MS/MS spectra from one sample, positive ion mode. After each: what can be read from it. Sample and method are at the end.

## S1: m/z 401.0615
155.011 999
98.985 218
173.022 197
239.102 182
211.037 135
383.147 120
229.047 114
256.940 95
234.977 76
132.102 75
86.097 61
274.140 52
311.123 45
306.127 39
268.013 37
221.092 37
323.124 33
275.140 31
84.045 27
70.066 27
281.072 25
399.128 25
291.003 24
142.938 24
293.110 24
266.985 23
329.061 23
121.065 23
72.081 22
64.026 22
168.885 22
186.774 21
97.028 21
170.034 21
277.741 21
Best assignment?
Tentatively bis(glycerophospho)glycerol, O=P(O)(OCC(O)CO)OCC(O)COP(=O)(O)OCC(O)CO or a related isomer (C9H22O13P2, [M+H]+). Elutes at 239 s.
Assigned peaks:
  m/z 98.985 H4O4P+
  m/z 155.011 C3H8O5P+
  m/z 173.022 C3H10O6P+
  m/z 211.037 C6H12O6P+ loss of C3H11O7P
  m/z 229.047 C6H14O7P+ loss of C3H9O6P

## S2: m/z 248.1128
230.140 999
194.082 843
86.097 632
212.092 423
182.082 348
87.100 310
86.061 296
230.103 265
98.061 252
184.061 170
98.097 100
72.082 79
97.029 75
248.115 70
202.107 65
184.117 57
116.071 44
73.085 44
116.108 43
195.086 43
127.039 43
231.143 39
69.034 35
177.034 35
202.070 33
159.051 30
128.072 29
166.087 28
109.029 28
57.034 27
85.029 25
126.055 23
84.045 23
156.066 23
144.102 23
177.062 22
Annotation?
Likely formula C10H17NO6 ([M+H]+, ion C10H18NO6+). Elutes at 237 s.
Ranked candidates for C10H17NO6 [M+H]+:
  Linamarin, CC(C)(C#N)OC1OC(CO)C(O)C(O)C1O: 11%
  none of these: 89%
Assigned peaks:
  m/z 72.082 C4H10N+ loss of C6H8O6
  m/z 86.061 C4H8NO+ loss of C6H10O5
  m/z 86.097 C5H12N+ loss of C5H6O6
  m/z 97.029 C5H5O2+ loss of C5H13NO4
  m/z 98.061 C5H8NO+ loss of C5H10O5
  m/z 98.097 C6H12N+ loss of C4H6O6
  m/z 116.071 C5H10NO2+ loss of C5H8O4
  m/z 116.108 C6H14NO+ loss of C4H4O5
  m/z 127.039 C6H7O3+ loss of C4H11NO3
  m/z 182.082 C9H12NO3+ loss of CH6O3
  m/z 184.061 C8H10NO4+ loss of C2H8O2
  m/z 194.082 C10H12NO3+ loss of 3 H2O
  m/z 212.092 C10H14NO4+ loss of 2 H2O
  m/z 230.103 C10H16NO5+ loss of H2O
  m/z 248.115 C10H18NO6+ precursor

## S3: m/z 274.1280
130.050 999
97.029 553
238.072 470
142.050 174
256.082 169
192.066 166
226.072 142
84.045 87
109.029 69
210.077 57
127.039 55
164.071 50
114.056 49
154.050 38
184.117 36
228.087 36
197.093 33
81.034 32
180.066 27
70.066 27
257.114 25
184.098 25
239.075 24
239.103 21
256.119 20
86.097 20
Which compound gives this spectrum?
Ion formula probably C12H20NO6+. Elutes at 238 s.
Assigned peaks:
  m/z 84.045 C4H6NO+ loss of C8H14O5
  m/z 97.029 C5H5O2+ loss of C7H15NO4
  m/z 109.029 C6H5O2+ loss of C6H15NO4
  m/z 114.056 C5H8NO2+ loss of C7H12O4
  m/z 127.039 C6H7O3+ loss of C6H13NO3
  m/z 130.050 C5H8NO3+ loss of C7H12O3
  m/z 142.050 C6H8NO3+ loss of C6H12O3
  m/z 164.071 C9H10NO2+ loss of C3H10O4
  m/z 192.066 C10H10NO3+ loss of C2H10O3
  m/z 210.077 C10H12NO4+ loss of C2H8O2
  m/z 226.072 C10H12NO5+ loss of C2H8O

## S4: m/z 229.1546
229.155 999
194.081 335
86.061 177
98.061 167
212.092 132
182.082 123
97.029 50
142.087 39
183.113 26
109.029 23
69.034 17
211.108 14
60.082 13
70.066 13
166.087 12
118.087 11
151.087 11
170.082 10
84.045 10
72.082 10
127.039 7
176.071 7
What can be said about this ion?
Ion formula probably C11H21N2O3+. The call may need more than this one scan. Elutes at 237 s.

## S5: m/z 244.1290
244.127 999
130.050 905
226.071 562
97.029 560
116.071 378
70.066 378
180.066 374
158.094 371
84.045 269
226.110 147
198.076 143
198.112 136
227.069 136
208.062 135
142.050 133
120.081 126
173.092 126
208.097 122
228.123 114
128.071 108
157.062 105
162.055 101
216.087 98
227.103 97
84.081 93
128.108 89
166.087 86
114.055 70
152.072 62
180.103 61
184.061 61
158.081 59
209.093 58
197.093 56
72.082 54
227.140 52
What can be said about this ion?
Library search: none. No formula scored well. Precursor loses NH3 to 227.103. Low-mass fragments fit 173.092 C7H13N2O3+, 158.094 C6H12N3O2+, 157.062 C6H9N2O3+, 152.072 C8H10NO2+, 142.050 C6H8NO3+, 130.050 C5H8NO3+, 128.108 C7H14NO+, 128.071 C6H10NO2+, 120.081 C8H10N+, 116.071 C5H10NO2+, 114.055 C5H8NO2+, 97.029 C5H5O2+, 84.081 C5H10N+, 84.045 C4H6NO+, 72.082 C4H10N+, 70.066 C4H8N+. Often a marker: 84.045 (glutamate or glutamine fragment), 70.066 (proline immonium); isomers are possible. Elutes at 239 s.

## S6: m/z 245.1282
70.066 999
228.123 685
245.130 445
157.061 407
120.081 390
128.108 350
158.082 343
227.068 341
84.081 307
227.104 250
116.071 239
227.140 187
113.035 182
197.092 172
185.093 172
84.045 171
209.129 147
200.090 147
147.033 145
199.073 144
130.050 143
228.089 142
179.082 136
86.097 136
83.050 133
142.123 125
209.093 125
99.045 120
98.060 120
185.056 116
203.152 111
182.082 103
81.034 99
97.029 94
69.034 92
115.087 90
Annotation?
Ion formula C14H17N2O2+; adduct and structure open. Elutes at 238 s.

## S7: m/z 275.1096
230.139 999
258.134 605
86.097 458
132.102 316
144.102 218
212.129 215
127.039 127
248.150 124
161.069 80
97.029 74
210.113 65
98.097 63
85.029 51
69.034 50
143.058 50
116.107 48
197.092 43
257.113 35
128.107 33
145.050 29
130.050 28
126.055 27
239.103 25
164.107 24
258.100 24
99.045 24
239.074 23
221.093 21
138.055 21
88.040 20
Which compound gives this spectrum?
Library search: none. No formula scored well. Low-mass fragments fit 97.029 C5H5O2+, 85.029 C4H5O2+. Elutes at 238 s.

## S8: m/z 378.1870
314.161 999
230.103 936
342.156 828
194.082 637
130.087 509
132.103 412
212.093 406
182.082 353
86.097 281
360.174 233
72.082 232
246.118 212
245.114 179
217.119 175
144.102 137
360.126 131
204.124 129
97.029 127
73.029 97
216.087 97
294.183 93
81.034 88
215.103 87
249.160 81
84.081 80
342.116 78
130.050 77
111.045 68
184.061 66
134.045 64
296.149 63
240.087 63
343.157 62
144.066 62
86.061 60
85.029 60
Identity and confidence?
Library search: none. No formula scored well. Low-mass fragments fit 144.066 C6H10NO3+, 132.103 C6H14NO2+, 130.087 C6H12NO2+, 130.050 C5H8NO3+, 111.045 C6H7O2+, 97.029 C5H5O2+, 86.097 C5H12N+, 86.061 C4H8NO+, 85.029 C4H5O2+, 84.081 C5H10N+, 81.034 C5H5O+, 73.029 C3H5O2+, 72.082 C4H10N+. Often a marker: 86.097 (leucine or isoleucine immonium); isomers are possible. Elutes at 238 s.

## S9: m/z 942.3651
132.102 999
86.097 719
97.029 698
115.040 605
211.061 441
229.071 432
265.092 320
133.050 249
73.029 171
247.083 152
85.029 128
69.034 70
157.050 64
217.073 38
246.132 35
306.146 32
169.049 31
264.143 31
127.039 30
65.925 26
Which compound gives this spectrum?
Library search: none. No formula scored well. Low-mass fragments fit 157.050 C7H9O4+, 132.102 C6H14NO2+, 115.040 C5H7O3+, 97.029 C5H5O2+, 86.097 C5H12N+, 85.029 C4H5O2+, 69.034 C4H5O+. Often a marker: 86.097 (leucine or isoleucine immonium); isomers are possible. Elutes at 239 s.

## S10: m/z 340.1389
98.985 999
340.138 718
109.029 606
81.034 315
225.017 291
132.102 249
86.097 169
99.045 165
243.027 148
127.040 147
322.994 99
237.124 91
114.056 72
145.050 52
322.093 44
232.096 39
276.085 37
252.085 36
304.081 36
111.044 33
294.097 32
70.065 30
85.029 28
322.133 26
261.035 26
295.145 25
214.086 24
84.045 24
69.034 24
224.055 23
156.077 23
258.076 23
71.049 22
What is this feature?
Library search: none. No formula scored well. Low-mass fragments fit 145.050 C6H9O4+, 132.102 C6H14NO2+, 127.040 C6H7O3+, 114.056 C5H8NO2+, 109.029 C6H5O2+, 99.045 C5H7O2+, 86.097 C5H12N+, 81.034 C5H5O+. Often a marker: 86.097 (leucine or isoleucine immonium); isomers are possible. Elutes at 239 s.

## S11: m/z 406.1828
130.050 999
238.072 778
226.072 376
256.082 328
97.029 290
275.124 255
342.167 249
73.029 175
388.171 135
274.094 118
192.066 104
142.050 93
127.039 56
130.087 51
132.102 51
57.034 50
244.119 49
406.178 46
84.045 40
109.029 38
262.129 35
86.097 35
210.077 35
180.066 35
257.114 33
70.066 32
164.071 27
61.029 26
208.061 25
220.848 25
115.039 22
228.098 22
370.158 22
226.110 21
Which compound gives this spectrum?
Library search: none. Tentative formulas, best first: C19H29NNaO7+, score 0.16. Low-mass fragments fit 142.050 C6H8NO3+, 132.102 C6H14NO2+, 130.087 C6H12NO2+, 130.050 C5H8NO3+, 127.039 C6H7O3+, 97.029 C5H5O2+, 73.029 C3H5O2+. Elutes at 237 s.

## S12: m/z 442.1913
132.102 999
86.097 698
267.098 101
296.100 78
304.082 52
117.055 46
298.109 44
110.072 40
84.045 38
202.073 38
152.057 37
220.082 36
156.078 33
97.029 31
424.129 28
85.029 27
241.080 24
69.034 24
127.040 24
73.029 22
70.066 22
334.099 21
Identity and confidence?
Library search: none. No formula scored well. Low-mass fragments fit 132.102 C6H14NO2+, 86.097 C5H12N+. Often a marker: 86.097 (leucine or isoleucine immonium); isomers are possible. Elutes at 238 s.

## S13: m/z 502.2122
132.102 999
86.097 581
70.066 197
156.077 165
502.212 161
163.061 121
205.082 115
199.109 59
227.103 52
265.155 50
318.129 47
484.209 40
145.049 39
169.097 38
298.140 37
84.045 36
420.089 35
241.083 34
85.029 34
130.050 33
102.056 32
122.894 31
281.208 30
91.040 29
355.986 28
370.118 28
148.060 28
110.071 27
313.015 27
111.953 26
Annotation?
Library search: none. No formula scored well. Low-mass fragments fit 163.061 C6H11O5+, 156.077 C6H10N3O2+, 132.102 C6H14NO2+, 86.097 C5H12N+, 70.066 C4H8N+. Often a marker: 86.097 (leucine or isoleucine immonium), 70.066 (proline immonium); isomers are possible. Elutes at 239 s.

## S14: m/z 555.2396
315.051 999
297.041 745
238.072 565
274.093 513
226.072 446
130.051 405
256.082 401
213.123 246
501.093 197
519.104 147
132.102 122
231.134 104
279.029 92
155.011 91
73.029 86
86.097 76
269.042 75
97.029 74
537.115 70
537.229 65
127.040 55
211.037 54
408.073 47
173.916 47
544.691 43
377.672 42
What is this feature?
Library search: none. No formula scored well. Low-mass fragments fit 132.102 C6H14NO2+, 130.051 C5H8NO3+, 127.040 C6H7O3+, 97.029 C5H5O2+, 86.097 C5H12N+, 73.029 C3H5O2+. Elutes at 239 s.

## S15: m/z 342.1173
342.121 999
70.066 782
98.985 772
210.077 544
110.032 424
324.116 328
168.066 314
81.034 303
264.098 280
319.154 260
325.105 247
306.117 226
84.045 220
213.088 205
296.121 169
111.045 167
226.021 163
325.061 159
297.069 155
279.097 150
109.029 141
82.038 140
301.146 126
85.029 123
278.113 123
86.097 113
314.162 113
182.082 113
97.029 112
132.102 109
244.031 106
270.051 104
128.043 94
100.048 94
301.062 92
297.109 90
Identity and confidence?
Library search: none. No formula scored well. Low-mass fragments fit 168.066 C8H10NO3+, 111.045 C6H7O2+, 109.029 C6H5O2+, 97.029 C5H5O2+, 86.097 C5H12N+, 85.029 C4H5O2+, 84.045 C4H6NO+, 81.034 C5H5O+, 70.066 C4H8N+. Often a marker: 84.045 (glutamate or glutamine fragment), 70.066 (proline immonium); isomers are possible. Elutes at 238 s.

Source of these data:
Source given for the study: cereal vinegar sediment (food)
MS platform: Q Exactive HF-X
Study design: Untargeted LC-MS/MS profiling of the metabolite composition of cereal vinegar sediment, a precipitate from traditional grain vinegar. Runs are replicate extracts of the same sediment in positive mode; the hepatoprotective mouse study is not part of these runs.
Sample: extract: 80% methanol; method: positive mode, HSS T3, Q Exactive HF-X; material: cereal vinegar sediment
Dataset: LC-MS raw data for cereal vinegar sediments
